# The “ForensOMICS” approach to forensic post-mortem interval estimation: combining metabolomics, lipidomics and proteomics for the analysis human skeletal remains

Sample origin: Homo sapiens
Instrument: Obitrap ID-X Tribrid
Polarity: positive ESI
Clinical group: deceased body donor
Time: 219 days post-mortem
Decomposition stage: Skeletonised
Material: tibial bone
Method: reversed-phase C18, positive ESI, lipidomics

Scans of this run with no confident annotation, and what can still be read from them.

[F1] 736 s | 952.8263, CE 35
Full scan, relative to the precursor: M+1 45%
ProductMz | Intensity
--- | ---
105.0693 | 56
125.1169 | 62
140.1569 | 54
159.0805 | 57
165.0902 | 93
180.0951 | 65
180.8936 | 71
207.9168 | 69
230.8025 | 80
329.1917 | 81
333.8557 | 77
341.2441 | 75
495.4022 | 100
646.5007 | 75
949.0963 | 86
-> Tentative composition C61H110NO6+. A better scan would help confirm this.

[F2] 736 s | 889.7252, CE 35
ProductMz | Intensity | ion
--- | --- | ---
165.0905 | 25 | C10H13O2+
177.0903 | 5 | C11H13O2+
179.0696 | 27 | C10H11O3+
195.0640 | 5 | C10H11O4+
219.1008 | 6 | C13H15O3+
294.3679 | 5 | 
297.1133 | 5 | 
306.7249 | 5 | 
411.3623 | 6 | C29H47O+
429.3722 | 58 | C29H49O2+
431.3508 | 8 | C28H47O3+
443.3507 | 26 | C29H47O3+
447.3830 | 36 | C29H51O3+
460.3604 | 5 | 
461.3633 | 6 | 
461.4827 | 100 | 
495.3828 | 11 | C33H51O3+
575.4064 | 6 | C36H56NaO4+
603.9016 | 5 | 
611.4307 | 11 | 
627.5553 | 5 | C38H75O6+
796.9556 | 5 | 
811.6902 | 7 | C54H92NaO3+
829.7048 | 6 | 
835.6918 | 7 | 
853.7047 | 74 | 
871.7143 | 65 | C56H96NaO5+
889.7173 | 8 | C56H98NaO6+ (precursor)
-> Tentative composition C56H98NaO6+. This ion alone may not settle the call. The spectrum may be mixed.

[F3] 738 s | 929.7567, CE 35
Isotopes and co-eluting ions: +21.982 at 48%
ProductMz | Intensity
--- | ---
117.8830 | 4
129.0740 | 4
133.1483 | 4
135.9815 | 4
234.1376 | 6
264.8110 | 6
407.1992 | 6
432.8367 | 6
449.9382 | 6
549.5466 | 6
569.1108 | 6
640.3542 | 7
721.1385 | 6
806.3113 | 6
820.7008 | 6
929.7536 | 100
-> Ion formula C59H102NaO6+; adduct and structure open. A better scan would help confirm this.

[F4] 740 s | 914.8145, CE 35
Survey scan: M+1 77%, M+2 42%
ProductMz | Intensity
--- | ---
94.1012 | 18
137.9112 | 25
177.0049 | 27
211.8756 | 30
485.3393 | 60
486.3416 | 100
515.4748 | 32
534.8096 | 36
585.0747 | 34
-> Tentative composition C58H108NO6+. Some main peaks are unassigned, so the spectrum may be mixed.

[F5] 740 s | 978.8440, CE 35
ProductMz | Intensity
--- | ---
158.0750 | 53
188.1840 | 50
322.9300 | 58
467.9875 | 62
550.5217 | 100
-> Tentative composition C63H112NO6+. A better scan would help confirm this. Some main peaks are unassigned, so the spectrum may be mixed.

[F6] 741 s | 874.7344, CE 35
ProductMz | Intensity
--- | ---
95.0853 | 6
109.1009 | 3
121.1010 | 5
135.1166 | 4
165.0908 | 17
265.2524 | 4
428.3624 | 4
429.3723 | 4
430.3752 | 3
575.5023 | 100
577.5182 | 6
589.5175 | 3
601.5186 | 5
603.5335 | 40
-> Tentative composition C58H97O5+. What was isolated is the M+1 isotope of that ion. The spectrum may be mixed.

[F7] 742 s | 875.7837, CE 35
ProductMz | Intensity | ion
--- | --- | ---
163.1115 | 3 | 
165.0907 | 100 | C10H13O2+
205.1220 | 5 | C13H17O2+
429.3723 | 66 | C29H49O2+
447.3833 | 6 | C29H51O3+
575.5016 | 6 | C37H67O4+
576.5054 | 13 | 
604.5365 | 6 | 
-> Tentative composition C54H103N2O6+. This ion alone may not settle the call. The spectrum may be mixed.

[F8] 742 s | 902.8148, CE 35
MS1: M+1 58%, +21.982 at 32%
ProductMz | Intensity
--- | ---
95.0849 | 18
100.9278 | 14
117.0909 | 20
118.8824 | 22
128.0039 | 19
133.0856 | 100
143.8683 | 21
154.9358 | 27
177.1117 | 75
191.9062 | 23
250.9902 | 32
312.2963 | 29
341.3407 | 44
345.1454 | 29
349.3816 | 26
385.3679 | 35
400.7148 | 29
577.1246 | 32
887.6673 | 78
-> Tentative composition C57H108NO6+.

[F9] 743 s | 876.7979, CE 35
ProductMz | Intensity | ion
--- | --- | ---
165.0907 | 100 | C10H13O2+
166.0940 | 22 | 
205.1217 | 4 | 
429.3721 | 38 | C29H49O2+
430.3755 | 38 | 
576.5053 | 8 | 
577.5087 | 9 | 
604.5363 | 4 | 
605.5391 | 4 | 
-> Tentative composition C55H106NO6+. The spectrum may be mixed.

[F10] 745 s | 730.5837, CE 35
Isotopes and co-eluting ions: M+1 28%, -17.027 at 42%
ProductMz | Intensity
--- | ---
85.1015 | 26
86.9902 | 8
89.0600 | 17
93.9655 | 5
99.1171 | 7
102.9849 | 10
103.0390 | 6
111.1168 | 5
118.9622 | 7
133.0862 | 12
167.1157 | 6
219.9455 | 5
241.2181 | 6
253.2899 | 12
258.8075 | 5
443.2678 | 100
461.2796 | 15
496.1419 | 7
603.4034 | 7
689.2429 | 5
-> Small ions: 111.1168 C8H15+, 103.0390 C4H7O3+, 99.1171 C7H15+, 89.0600 C4H9O2+, 85.1015 C6H13+.

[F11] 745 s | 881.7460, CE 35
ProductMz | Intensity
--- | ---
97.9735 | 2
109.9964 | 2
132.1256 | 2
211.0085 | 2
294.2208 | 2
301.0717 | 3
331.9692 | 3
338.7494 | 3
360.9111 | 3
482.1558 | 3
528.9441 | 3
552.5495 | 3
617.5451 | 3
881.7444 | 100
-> Tentative composition C55H100NaO6+. What was isolated is the M+2 isotope of that ion.

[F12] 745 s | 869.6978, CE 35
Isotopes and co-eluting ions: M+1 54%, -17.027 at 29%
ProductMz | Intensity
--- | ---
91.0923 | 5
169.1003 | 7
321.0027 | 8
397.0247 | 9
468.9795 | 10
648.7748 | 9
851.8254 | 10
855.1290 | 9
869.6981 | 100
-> Ion formula C53H98KO6+; adduct and structure open. This ion alone may not settle the call.

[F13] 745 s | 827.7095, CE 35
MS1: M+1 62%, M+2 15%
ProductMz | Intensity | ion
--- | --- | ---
91.9660 | 1 | 
91.9697 | 2 | 
95.0851 | 1 | C7H11+
97.1007 | 1 | C7H13+
109.1008 | 1 | C8H13+
123.1163 | 1 | C9H15+
235.0201 | 1 | 
293.7039 | 1 | 
420.9616 | 1 | 
469.9894 | 1 | 
523.4705 | 2 | C33H63O4+
545.4537 | 1 | 
549.4862 | 2 | C35H65O4+
551.5030 | 1 | C35H67O4+
571.4686 | 3 | C35H64NaO4+
573.4829 | 1 | C35H66NaO4+
577.5184 | 2 | C37H69O4+
599.4957 | 1 | 
763.1551 | 1 | 
810.6808 | 2 | 
827.7078 | 100 | C51H96NaO6+ (precursor)
-> Ion C51H96NaO6+, likely [M+Na]+ of C51H96O6; structure open.

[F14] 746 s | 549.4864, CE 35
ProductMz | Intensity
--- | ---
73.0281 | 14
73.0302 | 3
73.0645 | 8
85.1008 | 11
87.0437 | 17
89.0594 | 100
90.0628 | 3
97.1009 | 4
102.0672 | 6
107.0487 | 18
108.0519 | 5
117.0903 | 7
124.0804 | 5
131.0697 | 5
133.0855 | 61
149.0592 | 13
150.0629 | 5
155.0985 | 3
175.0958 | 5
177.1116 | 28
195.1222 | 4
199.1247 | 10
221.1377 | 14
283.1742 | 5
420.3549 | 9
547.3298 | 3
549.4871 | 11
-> Small ions: 117.0903 C6H13O2+, 107.0487 C7H7O+, 89.0594 C4H9O2+, 87.0437 C4H7O2+, 85.1008 C6H13+, 73.0645 C4H9O+, 73.0281 C3H5O2+. The spectrum may be mixed.

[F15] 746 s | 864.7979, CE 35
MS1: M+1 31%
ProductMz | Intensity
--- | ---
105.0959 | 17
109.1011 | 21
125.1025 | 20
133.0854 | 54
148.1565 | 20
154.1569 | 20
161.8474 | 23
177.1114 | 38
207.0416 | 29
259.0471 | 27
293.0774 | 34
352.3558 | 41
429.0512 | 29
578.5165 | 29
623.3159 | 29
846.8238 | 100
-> Ion formula C54H106NO6+; adduct and structure open. A better scan would help confirm this.

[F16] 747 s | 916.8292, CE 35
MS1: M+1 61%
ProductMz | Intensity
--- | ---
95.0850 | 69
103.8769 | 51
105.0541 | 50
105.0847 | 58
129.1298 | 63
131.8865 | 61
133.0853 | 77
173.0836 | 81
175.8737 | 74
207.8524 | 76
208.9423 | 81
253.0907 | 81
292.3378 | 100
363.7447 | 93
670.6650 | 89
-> Ion formula C58H110NO6+; adduct and structure open. A better scan would help confirm this. Some main peaks are unassigned, so the spectrum may be mixed.

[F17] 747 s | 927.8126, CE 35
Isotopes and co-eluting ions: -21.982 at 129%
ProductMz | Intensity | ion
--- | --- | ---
95.0851 | 18 | C7H11+
113.9019 | 9 | 
114.8874 | 12 | 
119.0475 | 11 | 
119.0521 | 11 | 
205.9736 | 13 | 
403.6668 | 15 | 
601.5189 | 38 | C39H69O4+
602.5205 | 50 | 
627.5323 | 35 | C41H71O4+
628.5366 | 86 | 
629.5477 | 61 | C41H73O4+
630.5530 | 100 | 
739.0987 | 16 | 
748.8041 | 17 | 
910.7951 | 20 | 
-> Tentative composition C58H107N2O6+. This ion alone may not settle the call.

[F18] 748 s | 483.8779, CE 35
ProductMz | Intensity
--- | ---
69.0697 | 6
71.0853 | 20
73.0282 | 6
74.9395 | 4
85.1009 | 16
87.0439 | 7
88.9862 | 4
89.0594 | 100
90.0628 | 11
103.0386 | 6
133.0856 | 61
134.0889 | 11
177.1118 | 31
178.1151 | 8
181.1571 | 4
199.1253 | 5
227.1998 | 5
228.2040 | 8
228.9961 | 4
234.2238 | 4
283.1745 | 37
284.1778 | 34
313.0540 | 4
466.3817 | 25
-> Small ions: 103.0386 C4H7O3+, 89.0594 C4H9O2+, 87.0439 C4H7O2+, 85.1009 C6H13+, 73.0282 C3H5O2+, 71.0853 C5H11+, 69.0697 C5H9+. The spectrum may be mixed.

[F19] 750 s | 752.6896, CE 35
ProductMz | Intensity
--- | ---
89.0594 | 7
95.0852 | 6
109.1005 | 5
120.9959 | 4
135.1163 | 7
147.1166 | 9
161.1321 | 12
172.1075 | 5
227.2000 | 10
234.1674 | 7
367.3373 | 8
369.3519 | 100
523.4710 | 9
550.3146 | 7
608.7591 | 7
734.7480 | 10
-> Formula candidates: C50H90NO3+ 0.71. If right, neutral C50H86O3, [M+NH4]+. If C50H90NO3+: fragment formulas: 369.3519 C27H45+, 227.2000 C14H27O2+, 161.1321 C12H17+, 147.1166 C11H15+, 135.1163 C10H15+, 109.1005 C8H13+, 95.0852 C7H11+.
